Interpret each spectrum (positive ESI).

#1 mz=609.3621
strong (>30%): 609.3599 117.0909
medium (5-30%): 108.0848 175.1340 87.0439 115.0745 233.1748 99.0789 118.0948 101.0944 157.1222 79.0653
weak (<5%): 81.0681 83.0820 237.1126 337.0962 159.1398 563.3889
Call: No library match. Formula: undetermined. Small ions: 157.1222 C9H17O2+, 117.0909 C6H13O2+, 87.0439 C4H7O2+. RT 582 s.

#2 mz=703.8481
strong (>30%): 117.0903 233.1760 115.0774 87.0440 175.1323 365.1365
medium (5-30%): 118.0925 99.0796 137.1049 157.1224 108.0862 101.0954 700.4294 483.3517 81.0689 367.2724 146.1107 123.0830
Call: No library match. Formula: undetermined. Small ions: 157.1224 C9H17O2+, 87.0440 C4H7O2+. RT 582 s.

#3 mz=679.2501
strong (>30%): 365.1358 337.1084 366.1411
medium (5-30%): 115.0746 [C6H11O2+] 338.1031 677.4101 93.0661 [C2H9N2O2+] 109.1001 [C8H13+] 259.9016 247.2427 105.0681 675.5284 137.0666 163.1101 259.2100 121.0606 [C3H9N2O3+] 148.9757 224.9999
Call: Tentative composition C36H35N6O8+. Estimated probability 0.60. RT 582 s.

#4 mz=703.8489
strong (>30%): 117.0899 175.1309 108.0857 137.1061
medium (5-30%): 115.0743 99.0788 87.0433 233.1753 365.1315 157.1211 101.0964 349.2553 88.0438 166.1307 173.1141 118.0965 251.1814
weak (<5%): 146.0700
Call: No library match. Formula: undetermined. Small ions: 118.0965 C4H12N3O+, 101.0964 C6H13O+, 87.0433 C4H7O2+. RT 583 s.

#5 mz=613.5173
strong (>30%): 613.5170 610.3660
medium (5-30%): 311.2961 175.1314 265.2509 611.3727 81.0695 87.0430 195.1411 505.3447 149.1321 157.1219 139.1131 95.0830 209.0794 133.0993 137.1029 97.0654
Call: Tentative composition C38H70NaO4+. This ion alone may not settle the call. RT 585 s.

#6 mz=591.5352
strong (>30%): 263.2373 [C18H31O+] 245.2263 [C18H29+]
medium (5-30%): 83.0851 [C6H11+] 95.0848 [C7H11+] 309.2790 [C20H37O2+] 97.1011 [C7H13+] 246.2315 161.1324 [C12H17+] 163.1478 [C12H19+] 135.1159 [C10H15+] 109.1008 [C8H13+] 264.2404 81.0698 [C6H9+] 179.1781 [C13H23+] 149.1333 133.1028 121.1015 [C9H13+] 175.1481 [C13H19+]
Call: Tentative composition C38H71O4+. Likely class: Fatty Acyls. Estimated probability 0.81. RT 586 s.

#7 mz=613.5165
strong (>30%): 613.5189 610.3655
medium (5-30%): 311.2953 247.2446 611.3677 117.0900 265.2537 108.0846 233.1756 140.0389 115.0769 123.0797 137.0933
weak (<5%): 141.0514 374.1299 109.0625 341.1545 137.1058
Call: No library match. Formula: undetermined. RT 586 s.

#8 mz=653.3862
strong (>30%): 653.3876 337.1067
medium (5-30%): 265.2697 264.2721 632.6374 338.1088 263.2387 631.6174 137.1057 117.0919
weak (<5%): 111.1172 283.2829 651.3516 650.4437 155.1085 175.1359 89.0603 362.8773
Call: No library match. Formula: undetermined. Small ions: 111.1172 C8H15+. RT 587 s.

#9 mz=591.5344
strong (>30%): 263.2376 [C18H31O+] 245.2271 81.0693 [C6H9+]
medium (5-30%): 95.0849 [C7H11+] 109.1010 [C8H13+] 83.0834 97.1018 [C7H13+] 135.1163 [C10H15+] 121.1006 [C9H13+] 111.1164 [C8H15+] 133.1013 [C10H13+] 309.2793 [C20H37O2+] 163.1494 213.1798 181.1588 [C12H21O+] 151.1115 [C10H15O+] 246.2255 149.1355
Call: Tentative composition C38H71O4+. Estimated probability 0.81. RT 587 s.

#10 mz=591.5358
strong (>30%): 263.2359 [C18H31O+] 245.2267 [C18H29+] 81.0698 [C6H9+] 95.0851 [C7H11+]
medium (5-30%): 111.1167 [C8H15+] 119.0842 309.2822 123.1153 83.0840 163.1476 [C12H19+] 151.1136 137.0985 97.1024 147.1163 [C11H15+] 264.2411 149.1316 [C11H17+] 111.0798 [C7H11O+] 165.1655
Call: Tentative composition C38H71O4+. Estimated probability 0.81. RT 588 s.

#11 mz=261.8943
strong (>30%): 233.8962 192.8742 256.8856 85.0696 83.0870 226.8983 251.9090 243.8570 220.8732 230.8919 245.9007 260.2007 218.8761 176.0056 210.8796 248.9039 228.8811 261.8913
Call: Reads as inorganic or metal-containing ion. Estimated probability 0.65. RT 590 s.

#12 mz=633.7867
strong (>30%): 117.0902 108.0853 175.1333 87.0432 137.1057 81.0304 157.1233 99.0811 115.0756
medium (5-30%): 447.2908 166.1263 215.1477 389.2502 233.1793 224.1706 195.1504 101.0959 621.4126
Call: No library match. Formula: undetermined. Small ions: 115.0756 C6H11O2+, 101.0959 C6H13O+, 87.0432 C4H7O2+. RT 590 s.

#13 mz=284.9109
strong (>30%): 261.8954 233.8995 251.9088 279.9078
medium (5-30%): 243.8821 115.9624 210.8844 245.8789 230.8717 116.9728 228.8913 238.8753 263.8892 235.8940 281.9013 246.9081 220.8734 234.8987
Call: Reads as inorganic or metal-containing ion. Estimated probability 0.80. RT 592 s.

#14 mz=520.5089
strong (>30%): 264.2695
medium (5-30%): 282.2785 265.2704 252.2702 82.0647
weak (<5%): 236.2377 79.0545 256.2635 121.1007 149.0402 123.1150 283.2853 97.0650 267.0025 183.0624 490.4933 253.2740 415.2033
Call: Composition C34H66NO2+; not identified further. This scan alone may not settle the call. RT 592 s.

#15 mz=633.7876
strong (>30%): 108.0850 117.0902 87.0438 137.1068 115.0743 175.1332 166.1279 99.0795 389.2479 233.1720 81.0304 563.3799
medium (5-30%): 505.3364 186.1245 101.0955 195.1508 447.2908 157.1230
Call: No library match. Formula: undetermined. Small ions: 137.1068 C8H13N2+, 87.0438 C4H7O2+. RT 592 s.

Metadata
Organism: Homo sapiens
Mass spectrometer: maXis
This injection: material: stool; extract: ethanol extraction; recent antibiotic use: <1 month
Dataset: CMI - UVA Fecal Metabolomics 10.11.2018
Keywords: CMI, GNPS, Fecal, Metabolomics
